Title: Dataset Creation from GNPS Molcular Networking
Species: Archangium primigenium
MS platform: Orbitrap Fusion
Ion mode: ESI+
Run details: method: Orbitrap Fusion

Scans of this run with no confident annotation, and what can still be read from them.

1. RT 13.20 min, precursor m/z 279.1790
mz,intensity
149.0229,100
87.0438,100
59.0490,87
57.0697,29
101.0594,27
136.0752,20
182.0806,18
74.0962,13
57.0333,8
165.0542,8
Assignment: Composition C13H27O6+; not identified further.
Peaks:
57.0333 C3H5O+
57.0697 C4H9+
59.0490 C3H7O+
87.0438 C4H7O2+ (loss of C9H20O4)
101.0594 C5H9O2+ (loss of C8H18O4)

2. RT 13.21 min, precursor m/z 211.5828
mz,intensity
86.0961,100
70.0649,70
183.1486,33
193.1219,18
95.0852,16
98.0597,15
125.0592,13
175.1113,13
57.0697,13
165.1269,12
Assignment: Formula: undetermined. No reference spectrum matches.

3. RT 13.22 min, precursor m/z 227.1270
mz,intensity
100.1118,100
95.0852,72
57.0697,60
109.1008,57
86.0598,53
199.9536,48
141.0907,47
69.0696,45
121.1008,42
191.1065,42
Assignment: Mass differences fit 2 H2O to 191.1065, C5H8O4 to 95.0852. Fragments with one fitting formula: 141.0907 C8H13O2+, 121.1008 C9H13+, 109.1008 C8H13+, 95.0852 C7H11+, 69.0696 C5H9+, 57.0697 C4H9+. Formula: undetermined. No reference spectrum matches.

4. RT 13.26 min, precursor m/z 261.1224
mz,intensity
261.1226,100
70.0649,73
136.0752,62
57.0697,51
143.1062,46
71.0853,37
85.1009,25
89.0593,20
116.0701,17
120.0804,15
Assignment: [M+H]+ of C14H16N2O3; probably cyclo(tyrosyl-prolyl), O=C1NC(Cc2ccc(O)cc2)C(=O)N2CCCC12 or a near isomer.
Peaks:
57.0697 C4H9+
70.0649 C4H8N+ (loss of C10H9NO3)
71.0853 C5H11+ (loss of C9H6N2O3)
85.1009 C6H13+ (loss of C8H4N2O3)
116.0701 C5H10NO2+ (loss of C9H7NO)
120.0804 C8H10N+ (loss of C6H7NO3)
136.0752 C8H10NO+ (loss of C6H7NO2)
261.1226 C14H17N2O3+ precursor

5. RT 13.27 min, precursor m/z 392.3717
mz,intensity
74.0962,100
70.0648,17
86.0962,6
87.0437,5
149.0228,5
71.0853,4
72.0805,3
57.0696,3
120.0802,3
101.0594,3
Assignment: Best ion formula, uncertain: C22H50NO4+. The call may need more than this one scan.
Peaks:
71.0853 C5H11+
87.0437 C4H7O2+

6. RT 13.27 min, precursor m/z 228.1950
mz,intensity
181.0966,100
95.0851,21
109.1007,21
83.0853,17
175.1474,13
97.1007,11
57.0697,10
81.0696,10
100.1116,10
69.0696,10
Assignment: C13H26NO2+; most likely C13H22O2 as [M+NH4]+. No structure assigned.
Peaks:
57.0697 C4H9+ (loss of C9H17NO2)
69.0696 C5H9+ (loss of C8H17NO2)
81.0696 C6H9+ (loss of C7H17NO2)
83.0853 C6H11+ (loss of C7H15NO2)
95.0851 C7H11+ (loss of C6H15NO2)
97.1007 C7H13+ (loss of C6H13NO2)
109.1007 C8H13+ (loss of C5H13NO2)
175.1474 C13H19+ (loss of 2 H2O + NH3)

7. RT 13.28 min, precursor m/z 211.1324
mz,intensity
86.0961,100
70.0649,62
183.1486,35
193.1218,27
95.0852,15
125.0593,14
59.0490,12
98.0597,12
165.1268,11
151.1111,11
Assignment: Mass differences fit H2O to 193.1218, CH2O2 to 165.1268, C2H4O2 to 151.1111. Fragments with one fitting formula: 165.1268 C11H17O+, 151.1111 C10H15O+, 125.0593 C7H9O2+, 95.0852 C7H11+, 86.0961 C5H12N+, 59.0490 C3H7O+. Formula: undetermined. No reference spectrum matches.

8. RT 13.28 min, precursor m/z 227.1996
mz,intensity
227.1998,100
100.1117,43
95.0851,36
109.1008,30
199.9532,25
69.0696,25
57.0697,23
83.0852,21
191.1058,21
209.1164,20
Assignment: Fragments with one fitting formula: 109.1008 C8H13+, 95.0851 C7H11+, 83.0852 C6H11+, 69.0696 C5H9+, 57.0697 C4H9+. Formula: undetermined. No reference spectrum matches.
